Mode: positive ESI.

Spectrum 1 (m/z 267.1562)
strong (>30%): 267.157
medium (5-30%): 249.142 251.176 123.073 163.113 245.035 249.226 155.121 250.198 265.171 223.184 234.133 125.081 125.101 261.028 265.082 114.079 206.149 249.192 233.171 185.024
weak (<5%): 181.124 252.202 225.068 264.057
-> Ion formula probably C15H23O4+. A better scan would help confirm this. Retention time: 5.2 min.

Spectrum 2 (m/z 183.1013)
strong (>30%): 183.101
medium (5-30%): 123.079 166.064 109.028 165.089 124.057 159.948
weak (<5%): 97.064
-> Ion formula probably C10H15O3+. Retention time: 5.2 min.
Peak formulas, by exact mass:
  97.064 = C6H9O+ (loss of C4H6O2)
  109.028 = C6H5O2+ (loss of C4H10O)
  123.079 = C8H11O+ (loss of C2H4O2)
  165.089 = C10H13O2+ (loss of H2O)
  183.101 = C10H15O3+ (precursor)
Possible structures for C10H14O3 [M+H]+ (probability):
  2-acetyl-3-hydroxy-4,4-dimethylcyclohex-2-en-1-one, CC(=O)C1=C(O)C(C)(C)CCC1=O (0.20)
  3-oxoocta-1,4-dien-2-yl acetate, C=C(OC(C)=O)C(=O)C=CCCC (0.07)
  5-acetyl-2,2,6-trimethyl-3H-pyran-4-one, CC(=O)C1=C(C)OC(C)(C)CC1=O (0.04)
  something else (0.69)

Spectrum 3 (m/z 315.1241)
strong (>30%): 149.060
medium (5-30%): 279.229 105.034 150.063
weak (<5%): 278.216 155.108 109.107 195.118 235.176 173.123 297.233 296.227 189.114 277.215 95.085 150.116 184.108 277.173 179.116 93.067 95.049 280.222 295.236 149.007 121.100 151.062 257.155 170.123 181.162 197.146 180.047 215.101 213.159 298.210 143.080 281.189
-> [M+H]+ of C18H18O5, probably Diethylene glycol dibenzoate, O=C(OCCOCCOC(=O)c1ccccc1)c1ccccc1. A better scan would help confirm this. Retention time: 5.2 min.
Peak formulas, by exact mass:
  105.034 = C7H5O+ benzoyl
  149.060 = C9H9O2+ (piece *CCOC(=O)c1ccccc1)
Possible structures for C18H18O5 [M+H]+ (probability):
  Diethylene glycol dibenzoate, O=C(OCCOCCOC(=O)c1ccccc1)c1ccccc1 (0.82)
  something else (0.18)

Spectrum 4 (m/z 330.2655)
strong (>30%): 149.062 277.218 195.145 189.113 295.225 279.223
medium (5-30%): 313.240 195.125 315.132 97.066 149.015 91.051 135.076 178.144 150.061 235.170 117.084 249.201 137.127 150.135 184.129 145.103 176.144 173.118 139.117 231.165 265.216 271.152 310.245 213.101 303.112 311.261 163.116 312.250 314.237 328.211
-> Ion formula probably C18H36NO4+. A better scan would help confirm this. Some main peaks are unassigned, so the spectrum may be mixed. Retention time: 5.3 min.

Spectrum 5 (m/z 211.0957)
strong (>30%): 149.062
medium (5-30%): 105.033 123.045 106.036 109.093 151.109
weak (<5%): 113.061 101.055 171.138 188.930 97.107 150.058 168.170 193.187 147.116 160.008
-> Ion formula C11H15O4+; adduct and structure open. A better scan would help confirm this. Some main peaks are unassigned, so the spectrum may be mixed. Retention time: 5.3 min.

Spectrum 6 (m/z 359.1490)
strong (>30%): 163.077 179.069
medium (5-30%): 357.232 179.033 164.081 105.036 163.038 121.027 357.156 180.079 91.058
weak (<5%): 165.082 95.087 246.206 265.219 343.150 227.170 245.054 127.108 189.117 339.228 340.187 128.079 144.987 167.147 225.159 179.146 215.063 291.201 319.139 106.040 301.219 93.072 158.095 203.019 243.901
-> Ion C20H23O6+, likely [M+H]+ of C20H22O6; structure open. Likely class: Benzene and substituted derivatives. Retention time: 5.3 min.
Peak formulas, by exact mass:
  95.087 = C7H11+
  121.027 = C7H5O2+
  163.038 = C9H7O3+
  163.077 = C10H11O2+
  179.033 = C9H7O4+
  179.069 = C10H11O3+

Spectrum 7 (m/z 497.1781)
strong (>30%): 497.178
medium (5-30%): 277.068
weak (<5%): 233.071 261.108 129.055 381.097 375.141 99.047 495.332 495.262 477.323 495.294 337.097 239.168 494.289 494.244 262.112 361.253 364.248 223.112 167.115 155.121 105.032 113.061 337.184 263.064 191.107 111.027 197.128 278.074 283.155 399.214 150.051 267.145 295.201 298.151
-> Ion C25H30NaO9+, likely [M+Na]+ of C25H30O9; structure open. A better scan would help confirm this. Retention time: 5.1 min.
Peak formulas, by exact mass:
  105.032 = C5H6NaO+
  113.061 = C6H9O2+
  129.055 = C6H9O3+
  191.107 = C12H15O2+
  223.112 = C16H15O+
  261.108 = C13H18NaO4+
  267.145 = C11H23O7+
  277.068 = C12H14NaO6+
  283.155 = C15H23O5+
  381.097 = C19H18NaO7+
  497.178 = C25H30NaO9+ (precursor)

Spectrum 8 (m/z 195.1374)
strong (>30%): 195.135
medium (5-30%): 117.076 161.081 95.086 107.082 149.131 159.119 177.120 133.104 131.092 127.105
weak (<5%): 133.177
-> Precursor loses CH2O2 to 149.131. By mass alone: 95.086 C7H11+. Retention time: 5.3 min.

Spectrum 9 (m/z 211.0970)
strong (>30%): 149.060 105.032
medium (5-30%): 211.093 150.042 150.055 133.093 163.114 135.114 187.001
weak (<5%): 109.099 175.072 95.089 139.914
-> [M+H]+ of C11H14O4, probably 2-(2-Hydroxyethoxy)ethyl benzoate, O=C(OCCOCCO)c1ccccc1. Likely class: Benzene and substituted derivatives. A better scan would help confirm this. Retention time: 5.1 min.
Peak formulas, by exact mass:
  105.032 = C7H5O+ benzoyl
  149.060 = C9H9O2+ (piece *CCOC(=O)c1ccccc1)
Possible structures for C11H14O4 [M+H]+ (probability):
  2-(2-Hydroxyethoxy)ethyl benzoate, O=C(OCCOCCO)c1ccccc1 (0.77)
  something else (0.23)

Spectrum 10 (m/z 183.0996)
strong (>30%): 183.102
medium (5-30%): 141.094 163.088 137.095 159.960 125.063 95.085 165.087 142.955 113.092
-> Ion formula probably C10H15O3+. A better scan would help confirm this. Retention time: 5.2 min.

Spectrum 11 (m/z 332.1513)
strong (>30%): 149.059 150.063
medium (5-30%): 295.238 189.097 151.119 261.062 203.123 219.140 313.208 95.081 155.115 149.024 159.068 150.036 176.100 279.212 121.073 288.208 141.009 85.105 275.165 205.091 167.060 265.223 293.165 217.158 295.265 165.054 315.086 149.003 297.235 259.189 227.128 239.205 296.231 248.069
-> Ion formula probably C18H22NO5+. A better scan would help confirm this. Retention time: 5.2 min.

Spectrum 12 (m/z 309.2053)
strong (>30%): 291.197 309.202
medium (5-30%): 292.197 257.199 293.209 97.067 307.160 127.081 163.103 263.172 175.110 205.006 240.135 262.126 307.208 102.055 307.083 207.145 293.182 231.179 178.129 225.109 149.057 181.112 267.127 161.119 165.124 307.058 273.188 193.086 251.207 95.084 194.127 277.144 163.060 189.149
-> Precursor loses H2O to 291.197, 2 H2O to 273.188. By mass alone: 102.055 C4H8NO2+. Retention time: 5.3 min.

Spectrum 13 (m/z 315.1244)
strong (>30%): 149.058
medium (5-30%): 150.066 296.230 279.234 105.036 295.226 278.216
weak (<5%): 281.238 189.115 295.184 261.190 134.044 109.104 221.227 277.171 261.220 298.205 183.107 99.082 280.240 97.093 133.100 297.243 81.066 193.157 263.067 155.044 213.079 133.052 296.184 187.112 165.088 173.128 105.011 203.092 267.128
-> Ion C18H19O5+, likely [M+H]+ of C18H18O5; structure open. A better scan would help confirm this. Retention time: 5.2 min.
Peak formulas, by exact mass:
  149.058 = C9H9O2+
Possible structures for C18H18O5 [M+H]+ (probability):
  Diethylene glycol dibenzoate, O=C(OCCOCCOC(=O)c1ccccc1)c1ccccc1 (0.15)
  something else (0.85)

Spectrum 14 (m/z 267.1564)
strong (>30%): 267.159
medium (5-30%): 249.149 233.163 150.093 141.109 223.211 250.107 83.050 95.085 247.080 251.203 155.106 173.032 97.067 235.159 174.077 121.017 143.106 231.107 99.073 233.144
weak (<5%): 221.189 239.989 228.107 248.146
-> Ion formula probably C15H23O4+. A better scan would help confirm this. Retention time: 5.1 min.

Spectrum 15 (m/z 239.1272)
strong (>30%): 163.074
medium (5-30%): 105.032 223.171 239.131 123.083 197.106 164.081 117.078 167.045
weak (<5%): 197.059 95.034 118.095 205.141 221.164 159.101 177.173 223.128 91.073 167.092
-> Ion C13H19O4+, likely [M+H]+ of C13H18O4; structure open. A better scan would help confirm this. Retention time: 5.0 min.
Peak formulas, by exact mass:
  95.034 = C2H7O4+
  105.032 = C7H5O+
  163.074 = C10H11O2+ (loss of C3H8O2)
  239.131 = C13H19O4+ (precursor)
Possible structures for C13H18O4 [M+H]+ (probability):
  1-(2-hydroxypropoxy)propan-2-yl benzoate, CC(O)COCC(C)OC(=O)c1ccccc1 (0.17)
  1-(1-hydroxypropan-2-yloxy)propan-2-yl benzoate, CC(CO)OCC(C)OC(=O)c1ccccc1 (0.08)
  2-(2-hydroxypropoxy)propyl benzoate, CC(O)COC(C)COC(=O)c1ccccc1 (0.08)
  3-(3-hydroxypropoxy)propyl benzoate, O=C(OCCCOCCCO)c1ccccc1 (0.05)
  2-(1-hydroxypropan-2-yloxy)propyl benzoate, CC(CO)OC(C)COC(=O)c1ccccc1 (0.04)
  something else (0.58)

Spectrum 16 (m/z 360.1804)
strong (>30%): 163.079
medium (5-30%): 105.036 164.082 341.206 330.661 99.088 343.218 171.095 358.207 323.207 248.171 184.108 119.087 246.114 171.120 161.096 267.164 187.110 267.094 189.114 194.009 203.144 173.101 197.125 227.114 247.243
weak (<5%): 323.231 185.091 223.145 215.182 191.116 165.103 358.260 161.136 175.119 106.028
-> Ion formula probably C20H26NO5+. A better scan would help confirm this. Some main peaks are unassigned, so the spectrum may be mixed. Retention time: 5.0 min.

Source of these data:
Species: Homo sapiens
Mass spectrometer: maXis
This injection: clinical group: deceased; material: skin swab; treatment: decomposition of donor body outdoors; extract: 80% methanol; method: reverse phase C18, positive ESI, maXis II
Dataset: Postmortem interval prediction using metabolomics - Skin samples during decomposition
